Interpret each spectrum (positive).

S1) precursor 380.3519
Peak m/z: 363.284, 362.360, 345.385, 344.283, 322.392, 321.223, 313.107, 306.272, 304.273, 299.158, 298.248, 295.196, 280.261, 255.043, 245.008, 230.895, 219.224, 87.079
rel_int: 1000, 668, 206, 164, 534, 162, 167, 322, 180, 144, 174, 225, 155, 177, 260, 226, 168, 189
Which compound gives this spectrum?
Ion formula C22H47NNaO2+; adduct and structure open. This ion alone may not settle the call. Much of the strong signal is not assigned to this ion. RT 31.5 min.

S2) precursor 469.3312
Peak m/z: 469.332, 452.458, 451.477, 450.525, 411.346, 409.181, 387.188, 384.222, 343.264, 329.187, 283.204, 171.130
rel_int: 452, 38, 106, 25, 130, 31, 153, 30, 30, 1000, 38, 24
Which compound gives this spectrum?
Best ion formula, uncertain: C28H46NaO4+. A better scan would help confirm this. Much of the strong signal is not assigned to this ion. RT 31.6 min.

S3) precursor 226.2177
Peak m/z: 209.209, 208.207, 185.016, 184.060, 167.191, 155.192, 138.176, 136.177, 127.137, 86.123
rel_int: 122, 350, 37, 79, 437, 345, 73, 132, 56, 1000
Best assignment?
Best ion formula, uncertain: C14H28NO+. A better scan would help confirm this. Much of the strong signal is not assigned to this ion. RT 31.6 min.

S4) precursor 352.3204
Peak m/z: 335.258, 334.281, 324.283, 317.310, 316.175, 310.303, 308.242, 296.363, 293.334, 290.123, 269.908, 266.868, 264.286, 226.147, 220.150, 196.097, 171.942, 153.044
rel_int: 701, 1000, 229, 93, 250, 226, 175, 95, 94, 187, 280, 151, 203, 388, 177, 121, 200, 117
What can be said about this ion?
Best ion formula, uncertain: C20H43NNaO2+. This ion alone may not settle the call. Much of the strong signal is not assigned to this ion. RT 31.6 min.

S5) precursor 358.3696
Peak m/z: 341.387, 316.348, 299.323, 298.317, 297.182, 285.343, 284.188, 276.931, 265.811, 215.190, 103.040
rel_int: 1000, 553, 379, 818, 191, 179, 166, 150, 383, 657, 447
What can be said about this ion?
Best ion formula, uncertain: C22H48NO2+. RT 31.6 min.

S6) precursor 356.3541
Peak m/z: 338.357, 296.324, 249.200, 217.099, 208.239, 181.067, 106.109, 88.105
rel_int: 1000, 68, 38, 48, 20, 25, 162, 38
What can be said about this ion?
Ion formula C22H46NO2+; adduct and structure open. Much of the strong signal is not assigned to this ion. RT 31.5 min.

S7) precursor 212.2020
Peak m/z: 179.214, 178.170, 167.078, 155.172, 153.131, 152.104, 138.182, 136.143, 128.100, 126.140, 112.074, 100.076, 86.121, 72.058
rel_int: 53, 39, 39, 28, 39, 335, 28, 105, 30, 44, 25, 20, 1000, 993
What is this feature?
Best ion formula, uncertain: C13H26NO+. Much of the strong signal is not assigned to this ion. RT 31.6 min.

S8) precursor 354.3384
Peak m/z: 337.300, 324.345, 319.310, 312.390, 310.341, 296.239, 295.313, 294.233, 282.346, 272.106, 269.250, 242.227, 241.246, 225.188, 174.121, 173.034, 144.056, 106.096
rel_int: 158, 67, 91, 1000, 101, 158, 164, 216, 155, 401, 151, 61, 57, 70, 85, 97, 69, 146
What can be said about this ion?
Best ion formula, uncertain: C22H44NO2+. Much of the strong signal is not assigned to this ion. RT 31.7 min.

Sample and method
Organism: Homo sapiens
MS platform: LTQ Orbitrap Velos
Study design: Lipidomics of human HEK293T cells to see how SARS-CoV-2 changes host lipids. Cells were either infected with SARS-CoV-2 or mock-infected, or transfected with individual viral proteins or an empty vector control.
Run details: material: cells; strain: HEK293T; time: 48 h
Study: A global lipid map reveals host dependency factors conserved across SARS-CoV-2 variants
